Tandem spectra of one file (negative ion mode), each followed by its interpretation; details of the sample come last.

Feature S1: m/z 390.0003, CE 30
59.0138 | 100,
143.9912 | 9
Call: Reads as salt cluster ion (C8H12NO11Na4-). The spectrum may be mixed. tR 24.4 min.

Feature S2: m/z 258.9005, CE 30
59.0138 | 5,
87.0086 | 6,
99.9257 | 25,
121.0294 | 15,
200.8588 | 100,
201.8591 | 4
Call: Reads as inorganic or metal-containing ion. tR 24.4 min.

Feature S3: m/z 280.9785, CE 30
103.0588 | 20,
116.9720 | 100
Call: Reads as salt cluster ion (C6H9O6ClNa3-). A better scan would help confirm this. The spectrum may be mixed. tR 24.4 min.

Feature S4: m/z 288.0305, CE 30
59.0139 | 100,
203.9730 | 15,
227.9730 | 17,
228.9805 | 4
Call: Ranked ion formulas (unconfirmed): C7H15NO7PS- (score 0.12, explains 91%). The spectrum may be mixed. tR 24.4 min.

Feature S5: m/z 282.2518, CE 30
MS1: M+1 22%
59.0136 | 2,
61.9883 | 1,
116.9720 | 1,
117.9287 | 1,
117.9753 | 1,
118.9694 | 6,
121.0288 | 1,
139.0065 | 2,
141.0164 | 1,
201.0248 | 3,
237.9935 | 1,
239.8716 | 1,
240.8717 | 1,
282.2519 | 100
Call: Tentative composition C18H33O2-. What was isolated is the M+1 isotope of that ion. tR 24.4 min.

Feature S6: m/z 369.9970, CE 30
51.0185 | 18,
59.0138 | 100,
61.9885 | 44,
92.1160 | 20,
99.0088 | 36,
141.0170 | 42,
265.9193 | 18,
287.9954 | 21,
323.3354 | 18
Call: Reads as magnesium adduct ion (MgC16H9NO6Cl-). The spectrum may be mixed. tR 24.4 min.

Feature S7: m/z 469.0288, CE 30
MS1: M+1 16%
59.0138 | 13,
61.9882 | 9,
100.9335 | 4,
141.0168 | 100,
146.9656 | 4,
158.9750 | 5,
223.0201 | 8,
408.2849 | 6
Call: Reads as salt cluster ion (C12H18O12Na5-). tR 24.4 min.

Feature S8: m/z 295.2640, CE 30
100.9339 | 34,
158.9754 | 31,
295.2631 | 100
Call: Tentative composition C19H35O2-. A better scan would help confirm this. The spectrum may be mixed. tR 24.4 min.

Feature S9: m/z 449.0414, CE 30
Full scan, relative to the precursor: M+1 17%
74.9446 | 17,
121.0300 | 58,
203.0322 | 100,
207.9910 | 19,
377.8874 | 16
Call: Ranked ion formulas (unconfirmed): C17H15N4O7P2- (score 0.12, explains 73%). tR 24.4 min.

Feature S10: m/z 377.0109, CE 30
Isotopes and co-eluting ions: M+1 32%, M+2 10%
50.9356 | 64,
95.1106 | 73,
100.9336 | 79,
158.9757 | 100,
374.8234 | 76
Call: Reads as inorganic or metal-containing ion. tR 24.4 min.

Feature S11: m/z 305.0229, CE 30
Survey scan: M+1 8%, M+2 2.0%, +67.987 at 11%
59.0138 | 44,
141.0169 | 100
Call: Reads as salt cluster ion (C8H12O8Na3-). tR 24.4 min.

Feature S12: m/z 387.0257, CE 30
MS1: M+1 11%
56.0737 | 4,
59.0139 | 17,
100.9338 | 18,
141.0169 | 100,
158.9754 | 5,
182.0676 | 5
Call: Reads as salt cluster ion (C10H15O10Na4-). tR 24.4 min.

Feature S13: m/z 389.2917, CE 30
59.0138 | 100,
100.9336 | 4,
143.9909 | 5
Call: The ion is C21H41O6-. A better scan would help confirm this. The spectrum may be mixed. tR 24.4 min.
Peaks:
59.0138 C2H3O2-

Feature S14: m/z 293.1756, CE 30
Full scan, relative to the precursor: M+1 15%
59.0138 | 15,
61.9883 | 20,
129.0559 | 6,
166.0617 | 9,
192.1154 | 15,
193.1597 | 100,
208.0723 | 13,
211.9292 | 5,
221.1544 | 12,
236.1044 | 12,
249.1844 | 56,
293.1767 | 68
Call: The ion is C17H25O4-. A better scan would help confirm this. tR 24.4 min.
Peaks:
293.1767 precursor
236.1044 C13H16O4-•
221.1544 C14H21O2- loss of C3H4O2
193.1597 C13H21O-
192.1154 C12H16O2-•
129.0559 C6H9O3-
59.0138 C2H3O2-

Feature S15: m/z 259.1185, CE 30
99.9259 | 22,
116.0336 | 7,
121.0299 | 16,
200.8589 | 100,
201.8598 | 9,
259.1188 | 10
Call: Reads as inorganic or metal-containing ion. The spectrum may be mixed. tR 24.4 min.

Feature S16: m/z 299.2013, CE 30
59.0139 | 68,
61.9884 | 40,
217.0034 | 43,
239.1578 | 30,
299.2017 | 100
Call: Tentative composition C20H27O2-. A better scan would help confirm this. The spectrum may be mixed. tR 24.4 min.

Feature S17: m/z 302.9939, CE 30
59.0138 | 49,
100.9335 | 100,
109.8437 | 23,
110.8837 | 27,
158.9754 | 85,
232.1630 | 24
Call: Reads as inorganic or metal-containing ion. The spectrum may be mixed. tR 24.4 min.

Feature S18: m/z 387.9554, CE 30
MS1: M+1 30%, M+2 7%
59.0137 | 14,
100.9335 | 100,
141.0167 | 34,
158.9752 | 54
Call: Reads as inorganic or metal-containing ion. A better scan would help confirm this. tR 24.4 min.

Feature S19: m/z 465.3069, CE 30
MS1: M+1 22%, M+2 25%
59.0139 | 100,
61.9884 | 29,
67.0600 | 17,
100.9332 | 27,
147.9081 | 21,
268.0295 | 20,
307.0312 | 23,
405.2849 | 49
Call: Ranked ion formulas (unconfirmed): C23H45O9- (score 0.26, explains 37%). tR 24.4 min.

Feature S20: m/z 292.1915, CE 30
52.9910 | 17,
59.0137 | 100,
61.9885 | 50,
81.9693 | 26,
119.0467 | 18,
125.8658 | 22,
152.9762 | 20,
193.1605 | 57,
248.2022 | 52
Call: Tentative composition C17H26NO3-. Another ion of the same compound would help confirm this. The spectrum may be mixed. tR 24.4 min.
Peaks:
248.2022 C16H26NO- loss of CO2
193.1605 C13H21O- loss of C4H5NO2
59.0137 C2H3O2-

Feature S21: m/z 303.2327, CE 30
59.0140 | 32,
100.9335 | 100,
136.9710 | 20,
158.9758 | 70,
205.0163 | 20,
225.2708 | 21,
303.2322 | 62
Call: The ion is C20H31O2-. A better scan would help confirm this. Much of the strong signal is not assigned to this ion. The spectrum may be mixed. tR 24.4 min.

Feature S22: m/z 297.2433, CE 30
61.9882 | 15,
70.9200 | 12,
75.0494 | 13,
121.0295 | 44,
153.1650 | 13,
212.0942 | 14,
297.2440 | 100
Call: The ion is C18H33O3-. A better scan would help confirm this. The spectrum may be mixed. tR 24.4 min.

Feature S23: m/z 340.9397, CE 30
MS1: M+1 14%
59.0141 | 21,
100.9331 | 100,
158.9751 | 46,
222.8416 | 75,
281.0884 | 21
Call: Reads as inorganic or metal-containing ion. A better scan would help confirm this. tR 24.4 min.

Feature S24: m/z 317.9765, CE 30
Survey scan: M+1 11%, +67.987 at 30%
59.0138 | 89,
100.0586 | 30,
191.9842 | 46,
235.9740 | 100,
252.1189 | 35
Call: Reads as salt cluster ion (C6H11NO8PNaK-). A better scan would help confirm this. tR 24.4 min.

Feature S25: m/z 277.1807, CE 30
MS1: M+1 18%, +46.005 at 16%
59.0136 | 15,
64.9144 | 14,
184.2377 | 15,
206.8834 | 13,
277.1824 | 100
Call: Tentative composition C17H25O3-. tR 24.4 min.

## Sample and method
Instrument: Thermo Orbitrap ID-X Tribrid
Preparation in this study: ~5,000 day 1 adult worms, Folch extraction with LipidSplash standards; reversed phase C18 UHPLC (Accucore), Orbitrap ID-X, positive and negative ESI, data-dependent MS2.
Method: negative mode lipidomics, C18
Run type: pooled QC
Sample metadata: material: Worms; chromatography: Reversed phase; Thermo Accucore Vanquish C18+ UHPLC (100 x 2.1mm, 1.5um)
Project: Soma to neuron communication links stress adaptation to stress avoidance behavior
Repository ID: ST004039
